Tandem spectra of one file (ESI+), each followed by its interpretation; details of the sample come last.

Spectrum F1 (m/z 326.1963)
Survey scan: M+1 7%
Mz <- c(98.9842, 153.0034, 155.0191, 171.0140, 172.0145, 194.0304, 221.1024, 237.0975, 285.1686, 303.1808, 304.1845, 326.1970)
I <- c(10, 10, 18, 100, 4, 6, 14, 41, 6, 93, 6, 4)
Ion formula probably C17H28NO5+. This spectrum alone may not be enough to confirm it. Much of the strong signal is not assigned to this ion. tR 13.9 min. Collision energy 30.

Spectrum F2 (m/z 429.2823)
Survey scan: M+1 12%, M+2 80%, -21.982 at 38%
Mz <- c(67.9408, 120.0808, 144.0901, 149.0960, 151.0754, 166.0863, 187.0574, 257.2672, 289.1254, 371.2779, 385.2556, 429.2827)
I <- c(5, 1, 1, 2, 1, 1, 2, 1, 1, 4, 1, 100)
By mass alone: 149.0960 C10H13O+, 120.0808 C8H10N+. Formula: undetermined. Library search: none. tR 13.9 min. Collision energy 30.

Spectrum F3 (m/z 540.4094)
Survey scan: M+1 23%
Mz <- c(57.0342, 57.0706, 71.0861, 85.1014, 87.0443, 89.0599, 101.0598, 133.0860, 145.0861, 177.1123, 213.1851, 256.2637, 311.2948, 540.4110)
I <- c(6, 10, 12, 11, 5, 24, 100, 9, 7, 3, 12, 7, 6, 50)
Ion formula probably C27H58NO9+. Confidence 0.59. tR 13.9 min. Collision energy 30.
Peaks:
- 57.0342: C3H5O+
- 57.0706: C4H9+
- 71.0861: C5H11+
- 85.1014: C6H13+
- 87.0443: C4H7O2+
- 89.0599: C4H9O2+
- 101.0598: C5H9O2+
- 145.0861: C7H13O3+
- 213.1851: C13H25O2+
- 256.2637: C16H34NO+
- 540.4110: C27H58NO9+ (precursor)
Candidates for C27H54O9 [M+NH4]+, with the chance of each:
- CCCCCCCCCCOCCOCCOCCOCCOCCOCCOCCOCC(C)=O: 0.39
- none of these: 0.61

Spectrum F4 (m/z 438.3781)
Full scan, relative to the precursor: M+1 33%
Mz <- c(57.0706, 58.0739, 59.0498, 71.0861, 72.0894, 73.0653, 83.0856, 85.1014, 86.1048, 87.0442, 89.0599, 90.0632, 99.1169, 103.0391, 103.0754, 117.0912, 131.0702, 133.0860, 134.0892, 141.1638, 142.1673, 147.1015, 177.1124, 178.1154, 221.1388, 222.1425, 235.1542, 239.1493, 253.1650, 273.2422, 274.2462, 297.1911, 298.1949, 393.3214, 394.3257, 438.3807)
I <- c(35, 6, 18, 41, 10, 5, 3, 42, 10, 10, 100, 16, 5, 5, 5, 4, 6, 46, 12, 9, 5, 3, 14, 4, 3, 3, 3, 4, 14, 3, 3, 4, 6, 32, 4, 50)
Ion formula probably C23H52NO6+. Confidence 0.59. tR 13.9 min. Collision energy 30.
Peaks:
- 57.0706: C4H9+
- 59.0498: C3H7O+
- 71.0861: C5H11+
- 73.0653: C4H9O+
- 85.1014: C6H13+
- 87.0442: C4H7O2+
- 99.1169: C7H15+
- 103.0391: C4H7O3+
- 103.0754: C5H11O2+
- 117.0912: C6H13O2+
- 131.0702: C6H11O3+
- 141.1638: C10H21+
- 239.1493: C10H23O6+
- 253.1650: C11H25O6+
- 393.3214: C21H45O6+ (loss of C2H7N)
- 438.3807: C23H52NO6+ (precursor)
Candidates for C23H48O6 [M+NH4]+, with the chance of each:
- 2-[2-[2-[2-(2-tridecoxyethoxy)ethoxy]ethoxy]ethoxy]ethanol, CCCCCCCCCCCCCOCCOCCOCCOCCOCCO: 0.39
- none of these: 0.61

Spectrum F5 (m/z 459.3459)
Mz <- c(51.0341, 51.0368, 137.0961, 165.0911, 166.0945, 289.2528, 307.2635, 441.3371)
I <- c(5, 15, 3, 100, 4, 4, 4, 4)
Ion C29H47O4+, likely [M+H]+ of C29H46O4; structure open. Likely class: Prenol lipids. Confidence 0.87. The spectrum may be mixed. tR 13.9 min. Collision energy 30.
Peaks:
- 165.0911: C10H13O2+
- 289.2528: C20H33O+
- 307.2635: C20H35O2+
- 441.3371: C29H45O3+ (loss of H2O)

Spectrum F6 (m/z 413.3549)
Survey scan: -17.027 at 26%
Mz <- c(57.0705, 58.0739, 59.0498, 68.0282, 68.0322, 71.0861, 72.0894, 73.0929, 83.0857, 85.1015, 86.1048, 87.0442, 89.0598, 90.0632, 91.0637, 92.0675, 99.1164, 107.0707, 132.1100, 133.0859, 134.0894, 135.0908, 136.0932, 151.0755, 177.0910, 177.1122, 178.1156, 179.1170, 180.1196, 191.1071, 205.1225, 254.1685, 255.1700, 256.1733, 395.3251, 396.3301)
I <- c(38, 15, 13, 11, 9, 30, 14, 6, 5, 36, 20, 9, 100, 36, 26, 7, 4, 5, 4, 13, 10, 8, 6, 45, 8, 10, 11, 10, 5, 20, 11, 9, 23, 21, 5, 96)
By mass alone: 107.0707 C4H11O3+, 89.0598 C4H9O2+, 87.0442 C4H7O2+, 85.1015 C6H13+, 83.0857 C6H11+, 71.0861 C5H11+, 59.0498 C3H7O+, 57.0705 C4H9+. Formula: undetermined. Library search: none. tR 13.9 min. Collision energy 30.

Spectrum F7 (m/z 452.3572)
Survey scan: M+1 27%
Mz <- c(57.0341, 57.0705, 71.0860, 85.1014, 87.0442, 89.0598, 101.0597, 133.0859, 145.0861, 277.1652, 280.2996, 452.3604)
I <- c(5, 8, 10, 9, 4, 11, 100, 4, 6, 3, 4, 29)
By mass alone: 145.0861 C7H13O3+, 101.0597 C5H9O2+, 89.0598 C4H9O2+, 85.1014 C6H13+, 71.0860 C5H11+, 57.0705 C4H9+. Ranked ion formulas (unconfirmed): C23H50NO7+ (score 0.46, explains 85%). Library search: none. tR 13.9 min. Collision energy 30.

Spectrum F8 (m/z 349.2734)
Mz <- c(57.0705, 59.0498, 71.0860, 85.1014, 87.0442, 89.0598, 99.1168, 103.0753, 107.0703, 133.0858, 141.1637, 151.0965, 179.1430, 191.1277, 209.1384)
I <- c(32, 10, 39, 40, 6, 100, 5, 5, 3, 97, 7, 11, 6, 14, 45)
By mass alone: 141.1637 C10H21+, 89.0598 C4H9O2+, 87.0442 C4H7O2+, 85.1014 C6H13+, 71.0860 C5H11+, 59.0498 C3H7O+, 57.0705 C4H9+. Formula: undetermined. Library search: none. The spectrum may be mixed. tR 13.9 min. Collision energy 30.

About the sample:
Mass spectrometer: Thermo Scientific Q Exactive Plus
